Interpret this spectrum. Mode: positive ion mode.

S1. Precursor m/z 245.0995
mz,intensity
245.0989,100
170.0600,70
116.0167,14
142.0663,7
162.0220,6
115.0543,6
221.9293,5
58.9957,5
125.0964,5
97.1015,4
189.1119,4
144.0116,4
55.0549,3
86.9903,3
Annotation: Tentative composition C9H18NaO6+. Another ion of the same compound would help confirm this. Retention 3.7 min.

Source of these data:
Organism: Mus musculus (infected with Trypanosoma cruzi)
MS platform: Q Exactive
Study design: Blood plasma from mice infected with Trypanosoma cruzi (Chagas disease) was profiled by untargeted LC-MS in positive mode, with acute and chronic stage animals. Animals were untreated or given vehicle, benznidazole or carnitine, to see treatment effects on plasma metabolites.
Latitude and longitude as deposited: 35.19 N, 97.44 W
Health: acute Chagas disease
Method: polar C18, positive mode, Q Exactive
Material: blood plasma
Treatment: carnitine
Extract: methanol (100%)
Data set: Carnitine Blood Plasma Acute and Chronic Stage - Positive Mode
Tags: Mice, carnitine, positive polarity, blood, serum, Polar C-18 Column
